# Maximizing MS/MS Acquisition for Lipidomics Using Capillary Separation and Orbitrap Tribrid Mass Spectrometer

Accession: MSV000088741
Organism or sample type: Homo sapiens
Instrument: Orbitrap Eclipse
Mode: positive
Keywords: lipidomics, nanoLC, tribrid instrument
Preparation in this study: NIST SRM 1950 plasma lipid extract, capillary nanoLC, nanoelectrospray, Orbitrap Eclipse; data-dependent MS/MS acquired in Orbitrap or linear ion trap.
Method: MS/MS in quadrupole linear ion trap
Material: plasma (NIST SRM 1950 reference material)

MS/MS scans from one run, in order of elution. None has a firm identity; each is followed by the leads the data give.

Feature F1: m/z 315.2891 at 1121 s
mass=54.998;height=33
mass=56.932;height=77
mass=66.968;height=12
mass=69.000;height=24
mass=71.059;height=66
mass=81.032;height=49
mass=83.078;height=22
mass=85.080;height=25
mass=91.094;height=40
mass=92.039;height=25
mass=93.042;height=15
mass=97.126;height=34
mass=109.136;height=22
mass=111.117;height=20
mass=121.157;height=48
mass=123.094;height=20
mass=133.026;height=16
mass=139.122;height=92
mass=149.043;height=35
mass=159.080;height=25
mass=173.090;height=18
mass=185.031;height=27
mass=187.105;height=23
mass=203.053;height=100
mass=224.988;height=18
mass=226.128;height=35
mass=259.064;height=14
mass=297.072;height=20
Not annotated.

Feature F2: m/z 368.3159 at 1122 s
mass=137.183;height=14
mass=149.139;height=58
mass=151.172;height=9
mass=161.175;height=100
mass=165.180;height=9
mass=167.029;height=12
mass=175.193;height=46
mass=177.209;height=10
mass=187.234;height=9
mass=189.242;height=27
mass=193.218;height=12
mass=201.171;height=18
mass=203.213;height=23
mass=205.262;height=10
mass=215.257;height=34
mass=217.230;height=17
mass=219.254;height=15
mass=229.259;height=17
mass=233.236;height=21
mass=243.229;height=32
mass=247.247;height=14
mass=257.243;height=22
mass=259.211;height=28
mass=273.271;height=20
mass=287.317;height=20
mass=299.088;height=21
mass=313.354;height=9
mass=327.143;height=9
Not annotated.

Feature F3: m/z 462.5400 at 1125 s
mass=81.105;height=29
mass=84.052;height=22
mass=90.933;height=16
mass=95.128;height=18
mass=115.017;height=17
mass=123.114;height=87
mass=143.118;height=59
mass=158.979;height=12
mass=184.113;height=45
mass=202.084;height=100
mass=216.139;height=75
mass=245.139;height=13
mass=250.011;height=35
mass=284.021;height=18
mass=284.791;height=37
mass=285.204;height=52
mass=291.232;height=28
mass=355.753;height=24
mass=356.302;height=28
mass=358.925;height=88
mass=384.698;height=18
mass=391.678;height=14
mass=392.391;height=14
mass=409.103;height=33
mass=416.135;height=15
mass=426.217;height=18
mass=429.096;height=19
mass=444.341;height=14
Unknown.

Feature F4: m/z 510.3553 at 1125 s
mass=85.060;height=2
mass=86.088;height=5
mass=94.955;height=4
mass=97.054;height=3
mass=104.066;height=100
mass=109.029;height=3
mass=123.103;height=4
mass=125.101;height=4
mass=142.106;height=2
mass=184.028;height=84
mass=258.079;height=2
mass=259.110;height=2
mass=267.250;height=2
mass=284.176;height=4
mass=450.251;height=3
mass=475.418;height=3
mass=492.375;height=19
Best ion formula, uncertain: C25H53NO7P+.

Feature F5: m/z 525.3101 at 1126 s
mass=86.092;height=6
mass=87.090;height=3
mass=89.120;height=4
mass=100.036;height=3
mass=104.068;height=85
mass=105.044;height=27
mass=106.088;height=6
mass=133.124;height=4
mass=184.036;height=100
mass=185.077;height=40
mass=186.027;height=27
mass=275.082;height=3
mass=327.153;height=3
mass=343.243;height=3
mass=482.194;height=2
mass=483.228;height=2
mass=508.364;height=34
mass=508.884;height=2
Ion formula C30H47NaO4P+; adduct and structure open. Another ion of the same compound would help confirm this. Some main peaks are unassigned, so the spectrum may be mixed.

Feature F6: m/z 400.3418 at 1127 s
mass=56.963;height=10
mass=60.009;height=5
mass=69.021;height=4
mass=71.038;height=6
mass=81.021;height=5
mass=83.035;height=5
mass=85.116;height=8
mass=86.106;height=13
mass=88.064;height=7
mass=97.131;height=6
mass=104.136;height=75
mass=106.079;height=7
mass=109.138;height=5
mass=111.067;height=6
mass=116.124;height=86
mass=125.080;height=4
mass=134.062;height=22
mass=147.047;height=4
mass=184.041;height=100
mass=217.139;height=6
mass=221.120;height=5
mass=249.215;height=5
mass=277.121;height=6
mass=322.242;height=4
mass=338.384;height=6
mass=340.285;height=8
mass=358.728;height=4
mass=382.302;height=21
Best ion formula, uncertain: C23H46NO4+. Some main peaks are unassigned, so the spectrum may be mixed.

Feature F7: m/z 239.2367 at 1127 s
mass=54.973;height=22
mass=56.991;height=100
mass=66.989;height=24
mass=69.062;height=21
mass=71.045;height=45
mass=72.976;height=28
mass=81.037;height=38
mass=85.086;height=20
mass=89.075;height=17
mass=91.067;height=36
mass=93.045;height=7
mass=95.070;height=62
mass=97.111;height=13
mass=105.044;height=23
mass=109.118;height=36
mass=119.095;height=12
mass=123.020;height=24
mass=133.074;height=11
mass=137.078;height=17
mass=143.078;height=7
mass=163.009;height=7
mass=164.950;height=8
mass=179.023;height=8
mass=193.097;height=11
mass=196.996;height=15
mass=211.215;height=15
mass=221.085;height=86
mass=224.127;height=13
Unassigned.

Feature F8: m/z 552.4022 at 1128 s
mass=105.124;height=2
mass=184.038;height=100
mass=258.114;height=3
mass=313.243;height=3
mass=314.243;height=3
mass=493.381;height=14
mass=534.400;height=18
Ion formula C28H59NO7P+; adduct and structure open. A better scan would help confirm this.
